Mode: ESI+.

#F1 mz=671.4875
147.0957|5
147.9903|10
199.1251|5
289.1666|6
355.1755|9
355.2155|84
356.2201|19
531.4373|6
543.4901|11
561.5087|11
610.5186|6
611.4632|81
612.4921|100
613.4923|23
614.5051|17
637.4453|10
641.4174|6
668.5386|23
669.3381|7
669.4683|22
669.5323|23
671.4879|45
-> Ion formula C39H68NaO7+; adduct and structure open. Observed at 10.0 min.

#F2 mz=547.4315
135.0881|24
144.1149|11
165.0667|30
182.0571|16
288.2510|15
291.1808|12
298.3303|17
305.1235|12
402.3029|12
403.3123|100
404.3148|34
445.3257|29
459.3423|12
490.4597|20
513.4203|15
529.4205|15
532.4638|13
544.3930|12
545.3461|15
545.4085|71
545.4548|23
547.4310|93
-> Neutral losses: H2O to 529.4205. Observed at 10.1 min.

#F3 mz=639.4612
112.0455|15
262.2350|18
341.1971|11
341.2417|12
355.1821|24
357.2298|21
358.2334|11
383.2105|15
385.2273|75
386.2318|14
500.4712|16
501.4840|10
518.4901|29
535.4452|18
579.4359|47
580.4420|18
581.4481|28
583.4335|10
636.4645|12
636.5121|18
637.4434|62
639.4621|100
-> Tentative composition C38H64NaO6+. Another ion of the same compound would help confirm this. Observed at 10.1 min.

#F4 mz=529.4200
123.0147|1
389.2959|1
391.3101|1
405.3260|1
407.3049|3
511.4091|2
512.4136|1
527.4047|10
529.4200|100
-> Neutral losses: H2O to 511.4091. Candidate ion formulas, none certain: C33H57N2OS+ (42% of fragment height). Observed at 10.2 min.

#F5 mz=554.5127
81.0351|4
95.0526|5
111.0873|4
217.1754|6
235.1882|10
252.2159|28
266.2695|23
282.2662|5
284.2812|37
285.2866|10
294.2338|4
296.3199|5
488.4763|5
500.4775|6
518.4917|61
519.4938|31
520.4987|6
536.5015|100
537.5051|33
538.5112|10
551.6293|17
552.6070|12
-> Neutral losses: H2O to 536.5015, 2 H2O to 518.4917. Observed at 10.2 min.

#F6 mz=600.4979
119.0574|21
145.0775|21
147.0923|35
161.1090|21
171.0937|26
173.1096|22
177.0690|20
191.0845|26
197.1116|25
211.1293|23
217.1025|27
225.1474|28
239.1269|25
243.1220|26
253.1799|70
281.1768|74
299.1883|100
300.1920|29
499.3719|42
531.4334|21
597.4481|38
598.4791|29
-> Unknown. Observed at 10.3 min.

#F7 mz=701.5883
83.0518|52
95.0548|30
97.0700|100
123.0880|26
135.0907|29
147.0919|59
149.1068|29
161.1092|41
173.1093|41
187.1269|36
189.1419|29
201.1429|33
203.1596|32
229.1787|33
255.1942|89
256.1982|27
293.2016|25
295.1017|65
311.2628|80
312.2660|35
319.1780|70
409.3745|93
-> Fragments with one fitting formula: 149.1068 C9H13N2+. Observed at 10.7 min.

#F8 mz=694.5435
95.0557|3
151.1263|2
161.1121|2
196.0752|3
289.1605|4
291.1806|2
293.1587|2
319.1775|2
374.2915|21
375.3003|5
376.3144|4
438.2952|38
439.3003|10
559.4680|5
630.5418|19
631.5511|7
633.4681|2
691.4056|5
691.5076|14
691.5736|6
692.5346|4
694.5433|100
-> Reads as inorganic or metal-containing ion. This scan alone may not settle the call. (p = 0.76). Observed at 10.8 min.

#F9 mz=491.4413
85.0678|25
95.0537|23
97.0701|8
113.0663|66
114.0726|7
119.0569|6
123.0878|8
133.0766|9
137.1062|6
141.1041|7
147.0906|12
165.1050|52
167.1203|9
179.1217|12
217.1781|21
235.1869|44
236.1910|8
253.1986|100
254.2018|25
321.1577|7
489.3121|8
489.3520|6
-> Not annotated. Observed at 10.8 min.

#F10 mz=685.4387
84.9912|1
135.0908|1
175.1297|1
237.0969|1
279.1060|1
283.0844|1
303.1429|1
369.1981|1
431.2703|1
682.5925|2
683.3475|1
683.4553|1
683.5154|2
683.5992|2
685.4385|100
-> Tentative composition C42H63NaO4P+. Another ion of the same compound would help confirm this. Observed at 11.0 min.

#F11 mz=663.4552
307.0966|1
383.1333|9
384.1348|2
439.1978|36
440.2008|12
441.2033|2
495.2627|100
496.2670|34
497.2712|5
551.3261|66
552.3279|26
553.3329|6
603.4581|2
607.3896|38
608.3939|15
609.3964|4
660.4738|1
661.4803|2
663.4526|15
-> Ion formula C42H64O4P+; adduct and structure open. This scan alone may not settle the call. Observed at 11.0 min.

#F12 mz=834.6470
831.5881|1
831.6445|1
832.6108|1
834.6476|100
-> Tentative composition C47H89NNaO9+. Another ion of the same compound would help confirm this. Observed at 11.1 min.

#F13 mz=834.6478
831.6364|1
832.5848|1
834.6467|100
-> Tentative composition C47H89NNaO9+. Another ion of the same compound would help confirm this. Observed at 11.2 min.

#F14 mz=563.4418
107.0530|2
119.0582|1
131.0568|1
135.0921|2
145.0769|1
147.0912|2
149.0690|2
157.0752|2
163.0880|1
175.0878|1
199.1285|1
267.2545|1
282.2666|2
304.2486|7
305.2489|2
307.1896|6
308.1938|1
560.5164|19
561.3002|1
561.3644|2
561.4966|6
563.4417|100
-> Fragments with one fitting formula: 135.0921 C8H11N2+. Observed at 11.6 min.

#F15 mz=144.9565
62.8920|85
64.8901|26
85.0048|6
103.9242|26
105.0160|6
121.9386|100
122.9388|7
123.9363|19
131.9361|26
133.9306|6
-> Reads as inorganic or metal-containing ion. (p = 0.80). Observed at 12.1 min.

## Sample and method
Source: Sarcophyton glaucum
MS platform: maXis
Method: C18 reverse phase, ESI positive, maXis
Material: soft coral tissue, dried
Extract: dichloromethane-methanol (1:1)
Genotype: clade D
Latitude and longitude as deposited: 7.54 N, 134.47 E
Project: Sarcophyton coral samples from Palau
Keywords: coral
Repository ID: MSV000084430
